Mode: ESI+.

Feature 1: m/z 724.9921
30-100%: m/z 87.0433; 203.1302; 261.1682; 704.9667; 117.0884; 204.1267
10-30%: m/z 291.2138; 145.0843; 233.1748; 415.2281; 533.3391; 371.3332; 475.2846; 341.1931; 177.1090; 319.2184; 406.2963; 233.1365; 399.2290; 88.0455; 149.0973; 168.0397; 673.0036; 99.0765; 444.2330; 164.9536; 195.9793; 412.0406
Low-mass fragments fit 168.0397 C6H6N3O3+, 87.0433 C4H7O2+. No formula scored well. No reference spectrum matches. It comes off at 8.3 min.

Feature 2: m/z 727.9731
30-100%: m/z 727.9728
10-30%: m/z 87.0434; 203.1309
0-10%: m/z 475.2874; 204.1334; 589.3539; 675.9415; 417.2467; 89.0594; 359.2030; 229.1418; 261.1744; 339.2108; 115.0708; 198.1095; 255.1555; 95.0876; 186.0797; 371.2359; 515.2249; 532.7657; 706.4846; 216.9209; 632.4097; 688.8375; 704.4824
Low-mass fragments fit 89.0594 C4H9O2+, 87.0434 C4H7O2+. Possible markers: 89.0594 (polyethylene glycol unit). No formula scored well. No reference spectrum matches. It comes off at 8.4 min.

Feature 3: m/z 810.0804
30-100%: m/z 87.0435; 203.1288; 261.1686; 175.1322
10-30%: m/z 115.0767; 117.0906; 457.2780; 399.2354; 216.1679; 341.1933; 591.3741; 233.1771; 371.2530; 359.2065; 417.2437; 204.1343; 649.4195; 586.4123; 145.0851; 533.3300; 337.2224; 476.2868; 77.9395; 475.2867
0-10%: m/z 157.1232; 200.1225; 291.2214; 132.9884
Low-mass fragments fit 157.1232 C9H17O2+, 87.0435 C4H7O2+. No formula scored well. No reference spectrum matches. It comes off at 8.7 min.

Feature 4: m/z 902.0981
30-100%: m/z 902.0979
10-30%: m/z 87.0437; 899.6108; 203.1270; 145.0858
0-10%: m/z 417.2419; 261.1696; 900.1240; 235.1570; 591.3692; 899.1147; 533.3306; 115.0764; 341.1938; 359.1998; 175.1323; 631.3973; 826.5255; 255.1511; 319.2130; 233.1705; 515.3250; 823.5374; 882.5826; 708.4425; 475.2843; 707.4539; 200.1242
Low-mass fragments fit 115.0764 C6H11O2+, 87.0437 C4H7O2+. No formula scored well. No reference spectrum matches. It comes off at 9.1 min.

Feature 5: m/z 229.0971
30-100%: m/z 214.1104; 108.0438 [C6H6NO+]; 122.0600 [C7H8NO+]
10-30%: m/z 93.0564 [C6H7N+•]; 185.1070 [C12H13N2+ (loss of CO2)]; 215.1146; 80.0475; 130.0635; 171.0919 [C11H11N2+ (loss of C2H2O2)]; 213.0991; 136.0752 [C8H10NO+ (loss of C5H3NO)]; 156.0823
0-10%: m/z 186.1137; 157.0656 [C11H9O+ (loss of C2H4N2O)]; 157.0913; 94.0607; 123.0622; 139.0551 [C11H7+ (loss of C2H6N2O2)]; 227.1197; 199.0860 [C12H11N2O+ (loss of CH2O)]; 128.0608; 213.0681; 194.9881; 197.1044; 138.0535; 111.0728; 78.0294; 120.0444 [C7H6NO+]
Tentative composition C13H13N2O2+. Estimated probability 0.59. It comes off at 10.1 min.

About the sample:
MS platform: maXis
Method: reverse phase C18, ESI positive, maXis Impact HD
Run type: blank
Project: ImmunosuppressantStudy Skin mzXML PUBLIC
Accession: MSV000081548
